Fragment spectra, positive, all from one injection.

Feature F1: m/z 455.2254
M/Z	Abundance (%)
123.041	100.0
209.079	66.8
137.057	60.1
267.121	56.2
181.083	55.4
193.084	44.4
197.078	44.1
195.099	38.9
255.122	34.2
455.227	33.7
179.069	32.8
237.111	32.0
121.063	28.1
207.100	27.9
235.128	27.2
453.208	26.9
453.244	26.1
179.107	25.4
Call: Likely formula C21H36O9 ([M+Na]+, ion C21H36NaO9+). A better scan would help confirm this. tR 10.4 min.
Assigned peaks: 455.227 C21H36NaO9+ (precursor); 267.121 C12H20NaO5+ (C9H16O4 lost); 207.100 C10H16NaO3+; 179.107 C11H15O2+; 121.063 C6H10NaO+

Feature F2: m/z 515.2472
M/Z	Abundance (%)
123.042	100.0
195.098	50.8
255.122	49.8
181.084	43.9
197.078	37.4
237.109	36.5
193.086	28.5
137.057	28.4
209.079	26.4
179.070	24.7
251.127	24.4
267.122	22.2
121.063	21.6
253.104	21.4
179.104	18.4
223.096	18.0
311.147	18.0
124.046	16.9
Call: Ion formula probably C21H35N6O9+. The call may need more than this one scan. tR 8.9 min.
Assigned peaks: 121.063 C3H9N2O3+

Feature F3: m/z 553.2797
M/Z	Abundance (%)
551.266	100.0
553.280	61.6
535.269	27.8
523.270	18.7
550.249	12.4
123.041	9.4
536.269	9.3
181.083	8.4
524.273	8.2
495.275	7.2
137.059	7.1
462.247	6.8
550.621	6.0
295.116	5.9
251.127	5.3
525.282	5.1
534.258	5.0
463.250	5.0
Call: Mass differences fit H2O to 535.269, CH2O to 523.270. Ranked ion formulas (unconfirmed): C30H42NaO8+ 0.29. tR 7.9 min.

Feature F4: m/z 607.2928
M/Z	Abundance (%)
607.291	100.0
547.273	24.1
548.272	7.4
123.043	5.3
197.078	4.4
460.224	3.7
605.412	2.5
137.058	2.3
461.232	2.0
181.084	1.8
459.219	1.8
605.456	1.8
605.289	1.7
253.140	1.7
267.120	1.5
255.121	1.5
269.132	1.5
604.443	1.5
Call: Ion formula probably C36H39N4O5+. A better scan would help confirm this. tR 8.8 min.
Assigned peaks: 607.291 C36H39N4O5+ (precursor); 547.273 C34H35N4O3+ (C2H4O2 lost); 460.224 C27H30N3O4+ (C9H9NO lost); 269.132 C21H17+; 267.120 C21H15+

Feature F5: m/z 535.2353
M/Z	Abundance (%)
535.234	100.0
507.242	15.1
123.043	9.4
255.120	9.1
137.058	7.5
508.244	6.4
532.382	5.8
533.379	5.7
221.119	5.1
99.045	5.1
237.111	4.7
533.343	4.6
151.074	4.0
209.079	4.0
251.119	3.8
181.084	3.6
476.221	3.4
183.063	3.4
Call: Ion formula probably C32H31N4O4+. This ion alone may not settle the call. tR 7.6 min.
Assigned peaks: 535.234 C32H31N4O4+ (precursor); 507.242 C31H31N4O3+ (CO lost); 251.119 C16H15N2O+; 221.119 C13H17O3+; 99.045 C5H7O2+

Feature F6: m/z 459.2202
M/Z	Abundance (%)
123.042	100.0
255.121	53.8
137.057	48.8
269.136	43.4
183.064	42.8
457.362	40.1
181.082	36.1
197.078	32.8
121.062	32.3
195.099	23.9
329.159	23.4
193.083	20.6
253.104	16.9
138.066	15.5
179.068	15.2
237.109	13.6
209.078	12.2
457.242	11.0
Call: Ion formula probably C20H36NaO10+. This ion alone may not settle the call. tR 10.4 min.
Assigned peaks: 269.136 C12H22NaO5+ (C8H14O5 lost); 253.104 C11H18NaO5+; 183.064 C7H12NaO4+; 121.062 C6H10NaO+

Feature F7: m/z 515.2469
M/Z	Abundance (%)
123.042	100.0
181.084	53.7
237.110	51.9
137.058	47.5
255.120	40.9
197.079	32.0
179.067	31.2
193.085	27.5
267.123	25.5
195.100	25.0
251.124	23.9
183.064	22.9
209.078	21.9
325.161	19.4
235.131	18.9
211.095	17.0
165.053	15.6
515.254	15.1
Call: Ion formula probably C21H35N6O9+. The call may need more than this one scan. tR 8.9 min.
Assigned peaks: 515.254 C21H35N6O9+ (precursor); 251.124 C9H19N2O6+; 211.095 C7H11N6O2+

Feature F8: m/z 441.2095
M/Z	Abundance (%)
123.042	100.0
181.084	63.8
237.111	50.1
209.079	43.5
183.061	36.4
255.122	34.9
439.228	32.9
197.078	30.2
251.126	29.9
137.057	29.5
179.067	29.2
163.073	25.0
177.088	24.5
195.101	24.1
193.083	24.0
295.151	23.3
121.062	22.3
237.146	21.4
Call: Likely formula C20H34O9 ([M+Na]+, ion C20H34NaO9+). A better scan would help confirm this. tR 10.7 min.
Assigned peaks: 295.151 C14H24NaO5+ (C6H10O4 lost); 251.126 C12H20NaO4+ (C8H14O5 lost); 237.146 C12H22NaO3+; 177.088 C9H14NaO2+; 163.073 C8H12NaO2+; 121.062 C6H10NaO+

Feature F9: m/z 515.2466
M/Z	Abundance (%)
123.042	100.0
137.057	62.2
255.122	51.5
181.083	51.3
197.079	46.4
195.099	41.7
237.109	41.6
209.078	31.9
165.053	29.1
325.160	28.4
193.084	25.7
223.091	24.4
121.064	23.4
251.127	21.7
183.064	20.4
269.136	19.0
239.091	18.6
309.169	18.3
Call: Ion formula probably C23H40NaO11+. A better scan would help confirm this. tR 10.5 min.
Assigned peaks: 239.091 C10H16NaO5+; 183.064 C7H12NaO4+; 165.053 C7H10NaO3+

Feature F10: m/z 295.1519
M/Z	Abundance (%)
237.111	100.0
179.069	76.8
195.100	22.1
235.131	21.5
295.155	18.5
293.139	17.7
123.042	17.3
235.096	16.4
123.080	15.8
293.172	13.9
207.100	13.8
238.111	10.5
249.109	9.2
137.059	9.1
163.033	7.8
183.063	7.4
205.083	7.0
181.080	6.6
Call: Ion formula probably C14H24NaO5+. tR 10.2 min.
Chance of each structure for C14H24O5 [M+Na]+: 1,2-bis[(4S)-2,2-dimethyl-1,3-dioxolan-4-yl]but-3-en-2-ol, C=CC(O)(CC1COC(C)(C)O1)C1COC(C)(C)O1 0.16; not listed 0.84
Assigned peaks: 295.155 C14H24NaO5+ (precursor); 249.109 C12H18NaO4+ (C2H6O lost); 235.096 C11H16NaO4+ (C3H8O lost); 207.100 C10H16NaO3+ (C4H8O2 lost); 183.063 C7H12NaO4+ (C7H12O lost)

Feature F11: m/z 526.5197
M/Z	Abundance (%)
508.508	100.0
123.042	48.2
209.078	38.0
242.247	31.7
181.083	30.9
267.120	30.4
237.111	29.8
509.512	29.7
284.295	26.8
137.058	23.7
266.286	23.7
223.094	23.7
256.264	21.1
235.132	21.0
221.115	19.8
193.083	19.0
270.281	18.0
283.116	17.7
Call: Ion formula probably C33H68NO3+. Some main peaks are unassigned, so the spectrum may be mixed. tR 10.6 min.

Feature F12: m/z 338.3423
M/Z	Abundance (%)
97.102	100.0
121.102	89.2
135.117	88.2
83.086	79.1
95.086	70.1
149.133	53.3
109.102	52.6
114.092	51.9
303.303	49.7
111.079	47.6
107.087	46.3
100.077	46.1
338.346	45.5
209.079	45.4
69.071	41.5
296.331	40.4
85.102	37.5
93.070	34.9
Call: Likely formula C22H43NO ([M+H]+, ion C22H44NO+). tR 10.1 min.
Assigned peaks: 338.346 C22H44NO+ (precursor); 296.331 C20H42N+ (C2H2O lost); 149.133 C11H17+ (C11H27NO lost); 135.117 C10H15+; 121.102 C9H13+; 114.092 C6H12NO+; 109.102 C8H13+; 100.077 C5H10NO+; 97.102 C7H13+; 95.086 C7H11+; 93.070 C7H9+; 85.102 C6H13+; 83.086 C6H11+; 69.071 C5H9+

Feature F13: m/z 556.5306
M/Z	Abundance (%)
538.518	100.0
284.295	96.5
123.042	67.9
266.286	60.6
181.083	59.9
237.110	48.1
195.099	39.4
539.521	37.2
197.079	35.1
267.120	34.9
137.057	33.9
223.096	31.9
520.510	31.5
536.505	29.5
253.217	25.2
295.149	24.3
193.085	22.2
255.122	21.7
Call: Tentatively the lipid Cer 34:0;O3 (C34H69NO4, [M+H]+). tR 10.2 min.

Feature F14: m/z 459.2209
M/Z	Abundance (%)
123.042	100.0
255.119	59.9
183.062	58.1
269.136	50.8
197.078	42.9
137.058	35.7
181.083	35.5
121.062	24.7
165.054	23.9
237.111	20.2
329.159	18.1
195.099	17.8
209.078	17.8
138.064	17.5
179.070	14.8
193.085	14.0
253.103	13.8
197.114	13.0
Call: Ion formula probably C20H36NaO10+. This ion alone may not settle the call. tR 9.9 min.
Assigned peaks: 269.136 C12H22NaO5+ (C8H14O5 lost); 197.114 C9H18NaO3+; 183.062 C7H12NaO4+; 165.054 C7H10NaO3+; 121.062 C6H10NaO+

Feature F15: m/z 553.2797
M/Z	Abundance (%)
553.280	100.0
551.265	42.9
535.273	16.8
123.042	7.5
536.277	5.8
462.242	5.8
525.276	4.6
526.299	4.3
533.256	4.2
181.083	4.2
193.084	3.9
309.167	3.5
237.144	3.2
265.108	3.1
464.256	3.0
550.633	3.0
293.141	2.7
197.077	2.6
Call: Ion formula probably C30H42NaO8+. A better scan would help confirm this. tR 7.6 min.

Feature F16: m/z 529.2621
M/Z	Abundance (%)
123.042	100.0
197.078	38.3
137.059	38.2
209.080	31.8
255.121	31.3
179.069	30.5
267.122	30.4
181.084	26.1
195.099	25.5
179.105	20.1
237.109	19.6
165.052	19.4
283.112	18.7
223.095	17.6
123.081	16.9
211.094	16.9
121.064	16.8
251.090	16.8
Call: Ranked ion formulas (unconfirmed): C24H42NaO11+ 0.14. tR 9.4 min.

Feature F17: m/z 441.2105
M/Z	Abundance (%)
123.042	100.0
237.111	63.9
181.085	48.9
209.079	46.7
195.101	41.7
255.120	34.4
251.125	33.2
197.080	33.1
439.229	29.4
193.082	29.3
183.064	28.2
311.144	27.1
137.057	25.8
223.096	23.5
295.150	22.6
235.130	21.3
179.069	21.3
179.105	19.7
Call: Likely formula C20H34O9 ([M+Na]+, ion C20H34NaO9+). A better scan would help confirm this. tR 10.2 min.
Assigned peaks: 251.125 C12H20NaO4+ (C8H14O5 lost); 183.064 C7H12NaO4+; 179.105 C9H16NaO2+

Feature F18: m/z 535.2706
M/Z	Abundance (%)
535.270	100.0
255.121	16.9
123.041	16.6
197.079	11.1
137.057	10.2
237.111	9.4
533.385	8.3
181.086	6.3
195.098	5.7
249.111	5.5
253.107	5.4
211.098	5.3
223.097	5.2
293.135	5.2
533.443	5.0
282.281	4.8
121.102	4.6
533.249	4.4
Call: By mass alone: 121.102 C9H13+. tR 8.8 min.

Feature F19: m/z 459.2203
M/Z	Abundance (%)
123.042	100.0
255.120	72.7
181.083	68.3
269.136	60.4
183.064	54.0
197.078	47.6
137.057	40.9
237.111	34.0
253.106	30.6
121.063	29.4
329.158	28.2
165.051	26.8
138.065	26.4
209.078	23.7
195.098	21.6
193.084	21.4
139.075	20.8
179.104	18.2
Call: Ranked ion formulas (unconfirmed): C20H36NaO10+ 0.14. tR 8.9 min.

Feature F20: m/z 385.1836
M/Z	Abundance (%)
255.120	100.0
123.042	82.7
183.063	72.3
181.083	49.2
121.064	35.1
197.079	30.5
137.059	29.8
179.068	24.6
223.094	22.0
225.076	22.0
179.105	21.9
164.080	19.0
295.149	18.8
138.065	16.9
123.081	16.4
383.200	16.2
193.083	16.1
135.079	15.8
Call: Ion formula probably C17H30NaO8+. tR 10.0 min.
Assigned peaks: 225.076 C9H14NaO5+ (C8H16O3 lost); 223.094 C10H16NaO4+ (C7H14O4 lost); 183.063 C7H12NaO4+; 179.105 C9H16NaO2+; 135.079 C7H12NaO+; 123.081 C8H11O+; 121.064 C6H10NaO+

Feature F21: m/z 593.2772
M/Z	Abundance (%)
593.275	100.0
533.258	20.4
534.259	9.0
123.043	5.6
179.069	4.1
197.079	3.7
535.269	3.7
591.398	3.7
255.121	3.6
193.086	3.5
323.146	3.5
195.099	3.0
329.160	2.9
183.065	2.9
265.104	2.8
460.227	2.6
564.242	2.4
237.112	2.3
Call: Ion formula probably C32H42NaO9+. A better scan would help confirm this. tR 8.2 min.
Assigned peaks: 593.275 C32H42NaO9+ (precursor); 265.104 C21H13+; 183.065 C9H11O4+

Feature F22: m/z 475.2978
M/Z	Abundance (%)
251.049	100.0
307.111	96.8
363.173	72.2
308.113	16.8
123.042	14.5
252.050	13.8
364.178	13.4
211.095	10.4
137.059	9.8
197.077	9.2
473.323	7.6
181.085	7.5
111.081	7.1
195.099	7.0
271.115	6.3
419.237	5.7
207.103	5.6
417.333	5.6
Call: Likely formula C28H43O4P ([M+H]+, ion C28H44O4P+). Class: Organic phosphoric acids and derivatives. tR 8.0 min.
Chance of each structure for C28H43O4P [M+H]+: bis(2,4-ditert-butylphenyl) hydrogen phosphate, CC(C)(C)c1ccc(OP(=O)(O)Oc2ccc(C(C)(C)C)cc2C(C)(C)C)c(C(C)(C)C)c1 0.30; bis(2,6-ditert-butylphenyl) hydrogen phosphate, CC(C)(C)c1cccc(C(C)(C)C)c1OP(=O)(O)Oc1c(C(C)(C)C)cccc1C(C)(C)C 0.07; CC(C)(C)CC(C)(C)c1ccc(OP(=O)(O)Oc2ccc(C(C)(C)CC(C)(C)C)cc2)cc1 0.04; bis(3,5-ditert-butylphenyl) hydrogen phosphate, CC(C)(C)c1cc(OP(=O)(O)Oc2cc(C(C)(C)C)cc(C(C)(C)C)c2)cc(C(C)(C)C)c1 0.03; not listed 0.56
Assigned peaks: 419.237 C24H36O4P+ (C4H8 lost); 363.173 C20H28O4P+ (C8H16 lost); 307.111 C16H20O4P+ (C12H24 lost); 111.081 C7H11O+

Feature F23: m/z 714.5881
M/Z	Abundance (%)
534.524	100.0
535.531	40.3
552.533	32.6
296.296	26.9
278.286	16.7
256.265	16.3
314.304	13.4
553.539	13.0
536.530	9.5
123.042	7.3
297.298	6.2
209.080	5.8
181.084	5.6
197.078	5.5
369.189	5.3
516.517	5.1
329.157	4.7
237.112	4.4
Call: Probably HexCer 35:1;O2, C41H79NO8, as [M+H]+. tR 10.1 min.
Assigned peaks: 553.539 C39H69O+ (C2H11NO7 lost); 535.531 C39H67+ (C2H13NO8 lost); 534.524 C35H68NO2+ (C6H12O6 lost); 516.517 C35H66NO+ (C6H14O7 lost); 296.296 C19H38NO+; 278.286 C19H36N+; 256.265 C16H34NO+

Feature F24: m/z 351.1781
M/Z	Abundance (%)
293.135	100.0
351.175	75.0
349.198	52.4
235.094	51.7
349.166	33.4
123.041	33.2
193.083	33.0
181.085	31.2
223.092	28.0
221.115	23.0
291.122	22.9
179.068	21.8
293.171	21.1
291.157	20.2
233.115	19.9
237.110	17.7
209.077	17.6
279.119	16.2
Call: Mass differences fit C2H4O2 to 291.157. tR 10.5 min.

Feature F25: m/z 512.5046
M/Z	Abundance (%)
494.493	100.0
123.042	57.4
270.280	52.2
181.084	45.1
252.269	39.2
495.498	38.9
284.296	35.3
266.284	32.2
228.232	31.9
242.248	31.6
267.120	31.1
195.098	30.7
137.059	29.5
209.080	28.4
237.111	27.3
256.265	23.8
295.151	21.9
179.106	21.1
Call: Tentatively the lipid Cer 32:0;O2 (C32H65NO3, [M+H]+). tR 10.3 min.

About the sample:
Organism: Ceratotherium simum simum
MS platform: maXis
Preparation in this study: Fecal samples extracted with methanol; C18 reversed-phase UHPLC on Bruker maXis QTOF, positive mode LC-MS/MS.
Study design: Untargeted LC-MS/MS metabolomics of rhinoceros fecal extracts from a zoo, collected across many animals and time points. The design includes blanks, pooled QC, spiked QC and standard mixes.
Method: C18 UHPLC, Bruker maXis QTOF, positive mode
Extract: methanol
Material: feces
Dataset: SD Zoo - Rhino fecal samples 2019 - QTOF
